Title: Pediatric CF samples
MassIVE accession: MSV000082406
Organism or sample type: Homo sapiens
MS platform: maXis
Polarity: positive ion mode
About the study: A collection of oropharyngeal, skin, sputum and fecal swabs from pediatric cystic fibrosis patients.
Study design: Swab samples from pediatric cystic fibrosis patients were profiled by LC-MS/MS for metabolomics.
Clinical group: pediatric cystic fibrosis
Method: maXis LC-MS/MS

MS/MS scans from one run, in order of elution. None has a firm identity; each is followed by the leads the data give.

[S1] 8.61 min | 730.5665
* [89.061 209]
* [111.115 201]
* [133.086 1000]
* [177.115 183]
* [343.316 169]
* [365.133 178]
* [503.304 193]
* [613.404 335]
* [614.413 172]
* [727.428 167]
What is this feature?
Tentative composition C37H80NO12+.

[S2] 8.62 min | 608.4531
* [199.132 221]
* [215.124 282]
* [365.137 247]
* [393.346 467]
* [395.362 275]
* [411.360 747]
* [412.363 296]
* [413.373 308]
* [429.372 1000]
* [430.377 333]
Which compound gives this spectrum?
Tentative composition C35H62NO7+. This scan alone may not settle the call.

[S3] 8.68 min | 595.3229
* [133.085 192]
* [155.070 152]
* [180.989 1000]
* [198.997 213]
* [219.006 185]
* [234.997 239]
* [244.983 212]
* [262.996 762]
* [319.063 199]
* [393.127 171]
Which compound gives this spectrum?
Low-mass fragments fit 155.070 C8H11O3+.

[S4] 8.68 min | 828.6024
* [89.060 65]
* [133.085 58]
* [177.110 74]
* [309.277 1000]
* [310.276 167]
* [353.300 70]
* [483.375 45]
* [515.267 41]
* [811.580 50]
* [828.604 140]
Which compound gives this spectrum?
[M+NH4]+ of C42H82O14; a weak lead is CCCCCCCCC=CCCCCCCCC(=O)OCCOCCOCCOCCOCCOCCOCCOCCOCCOCCOCCOCCO or something close to it.
Peaks: 89.060 C4H9O2+ | 133.085 C6H13O3+ | 309.277 C20H37O2+ | 515.267 C22H43O13+ | 828.604 C42H86NO14+ (precursor)
Chance of each structure for C42H82O14 [M+NH4]+: CCCCCCCCC=CCCCCCCCC(=O)OCCOCCOCCOCCOCCOCCOCCOCCOCCOCCOCCOCCO 0.53 | CCCCCCCCC=CCCCCCCCC(=O)C(O)COCCOCCOCCOCCOCCOCCOCCOCCOCCOCCOCCO 0.05 | not listed 0.42

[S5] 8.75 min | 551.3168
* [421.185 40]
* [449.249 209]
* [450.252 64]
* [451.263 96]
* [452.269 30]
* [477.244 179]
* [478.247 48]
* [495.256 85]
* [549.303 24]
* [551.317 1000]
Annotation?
Likely formula C28H48O9 ([M+Na]+, ion C28H48NaO9+). This ion alone may not settle the call.
Peaks: 449.249 C23H38NaO7+ | 451.263 C23H40NaO7+ | 477.244 C24H38NaO8+ (loss of C4H10O) | 495.256 C24H40NaO9+ (loss of C4H8) | 551.317 C28H48NaO9+ (precursor)

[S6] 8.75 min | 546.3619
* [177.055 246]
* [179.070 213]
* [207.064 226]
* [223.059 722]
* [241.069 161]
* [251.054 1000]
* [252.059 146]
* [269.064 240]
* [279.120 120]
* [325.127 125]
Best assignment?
Likely formula C28H48O9 ([M+NH4]+, ion C28H52NO9+).
Peaks: 177.055 C10H9O3+ | 179.070 C10H11O3+ | 207.064 C11H11O4+ | 223.059 C11H11O5+ | 241.069 C11H13O6+ | 251.054 C12H11O6+ | 269.064 C12H13O7+

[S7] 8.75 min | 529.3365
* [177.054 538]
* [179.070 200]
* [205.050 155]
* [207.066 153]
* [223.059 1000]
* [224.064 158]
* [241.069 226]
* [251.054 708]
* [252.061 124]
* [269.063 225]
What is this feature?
Tentative composition C28H49O9+. This ion alone may not settle the call.
Peaks: 177.054 C10H9O3+ | 179.070 C10H11O3+ | 205.050 C11H9O4+ | 207.066 C11H11O4+ | 223.059 C11H11O5+ | 251.054 C12H11O6+

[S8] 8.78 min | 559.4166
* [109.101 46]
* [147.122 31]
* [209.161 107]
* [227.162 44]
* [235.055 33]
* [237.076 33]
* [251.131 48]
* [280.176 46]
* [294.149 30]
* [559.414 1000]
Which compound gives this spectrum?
Low-mass fragments fit 109.101 C8H13+.

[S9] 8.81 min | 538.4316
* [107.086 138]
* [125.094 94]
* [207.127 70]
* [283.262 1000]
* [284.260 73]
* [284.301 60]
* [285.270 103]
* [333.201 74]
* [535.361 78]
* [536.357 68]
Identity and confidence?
[M+NH4]+ of C28H56O8; a weak lead is CCCCCCCCCCCCCCCC(=O)OCCOCCOCCOCCOCCOCCO or something close to it. This scan alone may not settle the call.
Peaks: 107.086 C8H11+ | 283.262 C18H35O2+
Chance of each structure for C28H56O8 [M+NH4]+: CCCCCCCCCCCCCCCC(=O)OCCOCCOCCOCCOCCOCCO 0.53 | not listed 0.47

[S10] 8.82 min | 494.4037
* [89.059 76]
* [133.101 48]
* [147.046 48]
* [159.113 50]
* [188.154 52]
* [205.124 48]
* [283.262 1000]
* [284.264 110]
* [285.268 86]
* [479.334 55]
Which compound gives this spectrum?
Composition C26H56NO7+; not identified further. This scan alone may not settle the call. Some main peaks are unassigned, so the spectrum may be mixed.

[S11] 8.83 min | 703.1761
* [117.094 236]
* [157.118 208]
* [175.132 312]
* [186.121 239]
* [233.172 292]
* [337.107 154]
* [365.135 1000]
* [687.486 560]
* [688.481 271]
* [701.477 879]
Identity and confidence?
Not annotated.

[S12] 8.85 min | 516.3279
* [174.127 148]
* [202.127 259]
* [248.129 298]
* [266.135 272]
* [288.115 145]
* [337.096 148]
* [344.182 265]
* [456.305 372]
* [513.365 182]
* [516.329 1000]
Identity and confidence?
Tentative composition C28H47NNaO6+.

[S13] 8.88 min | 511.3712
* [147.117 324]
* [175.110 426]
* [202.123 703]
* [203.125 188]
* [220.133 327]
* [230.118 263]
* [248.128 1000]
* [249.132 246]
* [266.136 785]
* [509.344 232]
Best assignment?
Low-mass fragments fit 147.117 C11H15+.

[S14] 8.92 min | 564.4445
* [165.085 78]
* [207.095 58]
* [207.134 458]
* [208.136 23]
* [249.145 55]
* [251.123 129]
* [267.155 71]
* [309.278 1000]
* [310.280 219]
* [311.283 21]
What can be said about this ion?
[M+NH4]+ of C30H58O8; a weak lead is CCCCCCCCC=CCCCCCCCC(=O)OCCOCCOCCOCCOCCOCCO or something close to it.
Peaks: 309.278 C20H37O2+
Chance of each structure for C30H58O8 [M+NH4]+: CCCCCCCCC=CCCCCCCCC(=O)OCCOCCOCCOCCOCCOCCO 0.65 | not listed 0.35

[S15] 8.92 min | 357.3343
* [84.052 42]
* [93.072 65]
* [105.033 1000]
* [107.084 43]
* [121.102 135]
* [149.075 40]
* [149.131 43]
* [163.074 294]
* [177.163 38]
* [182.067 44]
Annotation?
Tentative composition C22H45O3+. This scan alone may not settle the call.

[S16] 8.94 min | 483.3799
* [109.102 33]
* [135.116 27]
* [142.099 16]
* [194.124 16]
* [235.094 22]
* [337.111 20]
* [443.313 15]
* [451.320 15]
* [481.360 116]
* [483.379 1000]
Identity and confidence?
Tentative composition C30H52NaO3+. This scan alone may not settle the call.

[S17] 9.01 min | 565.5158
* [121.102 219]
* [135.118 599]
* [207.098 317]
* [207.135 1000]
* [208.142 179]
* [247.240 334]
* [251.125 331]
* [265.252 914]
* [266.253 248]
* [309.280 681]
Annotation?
Tentative composition C36H69O4+. This scan alone may not settle the call.

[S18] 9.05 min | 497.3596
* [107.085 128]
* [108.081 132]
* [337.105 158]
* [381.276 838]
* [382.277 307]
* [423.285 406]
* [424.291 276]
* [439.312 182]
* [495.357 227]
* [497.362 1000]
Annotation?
Low-mass fragments fit 108.081 C7H10N+, 107.085 C8H11+.

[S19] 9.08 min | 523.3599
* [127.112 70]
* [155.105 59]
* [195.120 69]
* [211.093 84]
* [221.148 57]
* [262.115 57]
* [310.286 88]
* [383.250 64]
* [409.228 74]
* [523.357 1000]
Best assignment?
Tentative composition C28H52NaO7+. This scan alone may not settle the call.

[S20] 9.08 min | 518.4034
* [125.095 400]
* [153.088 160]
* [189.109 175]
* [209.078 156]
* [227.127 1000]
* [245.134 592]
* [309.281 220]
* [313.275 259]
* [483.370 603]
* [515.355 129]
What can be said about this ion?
Composition C28H56NO7+; not identified further. This scan alone may not settle the call.

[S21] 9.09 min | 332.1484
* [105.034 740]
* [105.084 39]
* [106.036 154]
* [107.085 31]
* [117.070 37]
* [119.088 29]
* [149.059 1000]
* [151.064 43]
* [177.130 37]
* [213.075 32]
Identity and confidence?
Best structure, with high confidence: Diethylene glycol dibenzoate, O=C(OCCOCCOC(=O)c1ccccc1)c1ccccc1 (C18H18O5, [M+NH4]+). Class: Benzene and substituted derivatives. This scan alone may not settle the call.
Peaks: 149.059 C9H9O2+ (piece *CCOC(=O)c1ccccc1)
Chance of each structure for C18H18O5 [M+NH4]+: Diethylene glycol dibenzoate, O=C(OCCOCCOC(=O)c1ccccc1)c1ccccc1 0.91 | not listed 0.09

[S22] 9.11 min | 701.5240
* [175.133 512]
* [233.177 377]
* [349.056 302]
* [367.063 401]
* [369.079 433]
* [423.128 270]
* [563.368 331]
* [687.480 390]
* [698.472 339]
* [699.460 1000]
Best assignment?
Unknown.

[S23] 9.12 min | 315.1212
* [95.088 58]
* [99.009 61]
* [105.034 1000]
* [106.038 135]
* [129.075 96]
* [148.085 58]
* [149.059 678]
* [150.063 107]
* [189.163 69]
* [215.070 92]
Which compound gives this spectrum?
Composition C18H19O5+; not identified further. This scan alone may not settle the call.

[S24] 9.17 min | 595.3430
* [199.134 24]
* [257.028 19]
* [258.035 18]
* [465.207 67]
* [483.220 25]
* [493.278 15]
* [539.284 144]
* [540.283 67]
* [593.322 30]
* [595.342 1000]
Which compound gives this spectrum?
Unassigned.

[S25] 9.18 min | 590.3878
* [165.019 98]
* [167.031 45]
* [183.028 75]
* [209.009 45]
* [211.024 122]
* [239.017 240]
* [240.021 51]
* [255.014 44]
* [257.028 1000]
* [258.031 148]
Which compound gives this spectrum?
Tentative composition C30H56NO10+.
Peaks: 165.019 C8H5O4+ | 183.028 C8H7O5+ | 211.024 C9H7O6+ | 239.017 C10H7O7+ | 255.014 C10H7O8+ | 257.028 C10H9O8+

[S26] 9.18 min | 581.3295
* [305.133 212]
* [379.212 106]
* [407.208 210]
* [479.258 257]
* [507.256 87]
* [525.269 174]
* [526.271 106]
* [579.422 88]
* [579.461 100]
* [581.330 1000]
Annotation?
Precursor loses C4H8 to 525.269.

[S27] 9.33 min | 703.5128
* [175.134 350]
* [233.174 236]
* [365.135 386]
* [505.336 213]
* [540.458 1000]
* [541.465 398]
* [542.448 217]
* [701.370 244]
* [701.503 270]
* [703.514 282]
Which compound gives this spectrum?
No confident match or formula.

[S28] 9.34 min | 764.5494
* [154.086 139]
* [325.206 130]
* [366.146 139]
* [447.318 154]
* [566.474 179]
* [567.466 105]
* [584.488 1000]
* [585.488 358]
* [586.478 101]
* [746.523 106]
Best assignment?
Precursor loses C6H12O6 to 584.488. Low-mass fragments fit 154.086 C8H12NO2+.

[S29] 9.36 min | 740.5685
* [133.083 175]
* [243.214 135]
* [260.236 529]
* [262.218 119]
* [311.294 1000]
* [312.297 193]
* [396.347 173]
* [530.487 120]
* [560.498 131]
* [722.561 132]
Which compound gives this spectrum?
Tentative composition C42H78NO9+. This scan alone may not settle the call.
Peaks: 260.236 C18H30N+ | 311.294 C20H39O2+ | 396.347 C24H46NO3+

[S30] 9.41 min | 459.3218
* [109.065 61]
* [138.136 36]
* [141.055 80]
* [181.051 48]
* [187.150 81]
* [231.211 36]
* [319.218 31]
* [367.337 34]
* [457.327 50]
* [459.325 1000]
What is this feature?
Low-mass fragments fit 141.055 C7H9O3+, 109.065 C7H9O+.

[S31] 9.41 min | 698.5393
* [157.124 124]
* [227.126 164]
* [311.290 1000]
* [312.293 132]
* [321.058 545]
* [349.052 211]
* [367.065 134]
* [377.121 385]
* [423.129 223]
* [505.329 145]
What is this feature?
Tentative composition C36H76NO11+.

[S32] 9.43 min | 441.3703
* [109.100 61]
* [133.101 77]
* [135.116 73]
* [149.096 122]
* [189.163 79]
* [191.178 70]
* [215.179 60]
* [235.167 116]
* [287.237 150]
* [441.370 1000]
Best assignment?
Likely 11-oxo-alpha-amyrin, CC1CCC2(C)CCC3(C)C(=CC(=O)C4C5(C)CCC(O)C(C)(C)C5CCC43C)C2C1C (C30H48O2, [M+H]+). Class: Prenol lipids.
Peaks: 133.101 C10H13+ | 135.116 C10H15+ | 149.096 C10H13O+ | 189.163 C14H21+ | 191.178 C14H23+ | 215.179 C16H23+ | 287.237 C20H31O+ | 441.370 C30H49O2+ (precursor)
Chance of each structure for C30H48O2 [M+H]+: 11-oxo-alpha-amyrin, CC1CCC2(C)CCC3(C)C(=CC(=O)C4C5(C)CCC(O)C(C)(C)C5CCC43C)C2C1C 0.71 | 11-oxo-beta-amyrin, CC1(C)CCC2(C)CCC3(C)C(=CC(=O)C4C5(C)CCC(O)C(C)(C)C5CCC43C)C2C1 0.16 | not listed 0.13

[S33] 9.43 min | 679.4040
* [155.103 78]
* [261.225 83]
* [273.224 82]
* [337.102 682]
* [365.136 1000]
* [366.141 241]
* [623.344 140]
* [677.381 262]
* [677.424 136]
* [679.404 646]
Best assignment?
Precursor loses C4H8 to 623.344.

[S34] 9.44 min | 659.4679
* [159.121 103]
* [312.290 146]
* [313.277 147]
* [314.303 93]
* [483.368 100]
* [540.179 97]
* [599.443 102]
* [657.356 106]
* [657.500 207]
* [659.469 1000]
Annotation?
Composition C34H68NaO10+; not identified further. This ion alone may not settle the call.
